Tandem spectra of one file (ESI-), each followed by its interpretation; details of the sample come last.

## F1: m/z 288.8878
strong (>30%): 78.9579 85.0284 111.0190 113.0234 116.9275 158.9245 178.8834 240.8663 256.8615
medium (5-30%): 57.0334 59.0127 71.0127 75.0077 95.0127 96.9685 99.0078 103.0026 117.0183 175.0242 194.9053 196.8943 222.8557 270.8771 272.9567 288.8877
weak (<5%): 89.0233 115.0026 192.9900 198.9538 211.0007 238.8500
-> No confident match or formula. The spectrum may be mixed. Eluted at 11.2 min. Energy setting: 30.

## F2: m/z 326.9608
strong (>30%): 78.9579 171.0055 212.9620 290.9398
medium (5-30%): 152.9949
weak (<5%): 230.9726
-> Likely inorganic or metal-containing ion. Confidence 0.80. Eluted at 11.3 min. Energy setting: 30.

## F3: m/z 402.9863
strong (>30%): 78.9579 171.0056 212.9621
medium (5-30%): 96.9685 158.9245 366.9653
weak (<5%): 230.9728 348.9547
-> Likely inorganic or metal-containing ion. Confidence 0.80. Eluted at 11.3 min. Energy setting: 30.

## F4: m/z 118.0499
strong (>30%): 72.0080 [C2H2NO2- (C2H6O lost)] 74.0237 [C2H4NO2- (C2H4O lost)] 100.9249 118.0499 [C4H8NO3- (precursor)]
medium (5-30%): 59.0127 [C2H3O2- (C2H5NO lost)] 68.8811 69.8926 72.0443 [C3H6NO- (CH2O2 lost)] 73.0283 [C3H5O2- (CH3NO lost)] 74.0317 85.8888 91.0288
-> The ion is C4H8NO3-. Confidence 1.00. The spectrum may be mixed. Eluted at 11.2 min. Energy setting: 30.

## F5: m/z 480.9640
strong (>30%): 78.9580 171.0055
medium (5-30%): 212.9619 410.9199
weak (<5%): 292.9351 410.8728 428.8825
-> Likely inorganic or metal-containing ion. Confidence 0.80. Eluted at 11.3 min. Energy setting: 30.

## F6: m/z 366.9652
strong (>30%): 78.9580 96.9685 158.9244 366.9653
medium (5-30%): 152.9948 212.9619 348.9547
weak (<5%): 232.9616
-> Likely inorganic or metal-containing ion. Confidence 0.80. Eluted at 11.3 min. Energy setting: 30.

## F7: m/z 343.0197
strong (>30%): 171.0056 [C3H8O6P-]
medium (5-30%): 78.9579 [O3P-] 212.9620
-> Ion formula probably C6H17O12P2-. Confidence 0.86. Eluted at 11.3 min. Energy setting: 30.

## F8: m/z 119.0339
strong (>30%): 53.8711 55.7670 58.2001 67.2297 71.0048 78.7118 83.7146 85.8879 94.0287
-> Ion formula probably C4H7O4-. Another ion of the same compound would help confirm this. Some main peaks are unassigned, so the spectrum may be mixed. Eluted at 11.2 min. Energy setting: 30.

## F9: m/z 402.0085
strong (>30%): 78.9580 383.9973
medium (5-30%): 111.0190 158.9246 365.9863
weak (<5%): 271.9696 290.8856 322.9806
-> Likely inorganic or metal-containing ion. Confidence 0.80. Eluted at 11.2 min. Energy setting: 30.

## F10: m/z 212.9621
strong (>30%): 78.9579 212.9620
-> Likely inorganic or metal-containing ion. A better scan would help confirm this. Confidence 0.78. Eluted at 11.3 min. Energy setting: 30.

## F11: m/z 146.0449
strong (>30%): 102.0550 [C4H8NO2- (CO2 lost)] 128.0344 [C5H6NO3- (H2O lost)] 146.0450 [C5H8NO4- (precursor)]
weak (<5%): 59.0127 [C2H3O2- acetate or sugar cross-ring ion]
-> [M-H]- of C5H9NO4, probably glutamic acid, NC(CCC(=O)O)C(=O)O. Likely class: Carboxylic acids and derivatives. Confidence 0.87. Eluted at 11.3 min. Energy setting: 30.
Ranked candidates for C5H9NO4 [M-H]-: glutamic acid, NC(CCC(=O)O)C(=O)O 0.87 | something else 0.13

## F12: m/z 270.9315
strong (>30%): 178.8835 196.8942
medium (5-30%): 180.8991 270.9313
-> Likely inorganic or metal-containing ion. Confidence 0.80. Eluted at 11.3 min. Energy setting: 30.

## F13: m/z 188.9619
strong (>30%): 78.9580 [O3P-]
medium (5-30%): 188.9619 [C2H6O6PS- (precursor)]
weak (<5%): 170.9512
-> Ion formula probably C2H6O6PS-. Confidence 0.69. Eluted at 11.2 min. Energy setting: 30.
Ranked candidates for C2H7O6PS [M-H]-: methoxysulfonylmethylphosphonic acid, COS(=O)(=O)CP(=O)(O)O 0.18 | COP(=O)(O)CS(=O)(=O)O (in silico) 0.06 | something else 0.76

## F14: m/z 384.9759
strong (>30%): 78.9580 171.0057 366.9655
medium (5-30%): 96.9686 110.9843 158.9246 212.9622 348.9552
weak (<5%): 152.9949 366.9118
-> Likely inorganic or metal-containing ion. Confidence 0.80. Eluted at 11.3 min. Energy setting: 30.

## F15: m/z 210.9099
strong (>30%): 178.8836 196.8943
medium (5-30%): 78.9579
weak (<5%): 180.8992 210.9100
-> Likely inorganic or metal-containing ion. Confidence 0.80. Eluted at 11.2 min. Energy setting: 30.

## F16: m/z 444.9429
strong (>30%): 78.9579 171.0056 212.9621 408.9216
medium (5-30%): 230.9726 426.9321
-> Likely inorganic or metal-containing ion. Confidence 0.80. Eluted at 11.3 min. Energy setting: 30.

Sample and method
Organism or sample type: Mus musculus
Acquired on: Thermo Q Exactive HF-X Orbitrap
Method: HILIC negative mode
Treatment: fed (control)
Extract: acetonitrile/methanol/water 4/4/2
Genotype: wild type
Material: Liver
Sample: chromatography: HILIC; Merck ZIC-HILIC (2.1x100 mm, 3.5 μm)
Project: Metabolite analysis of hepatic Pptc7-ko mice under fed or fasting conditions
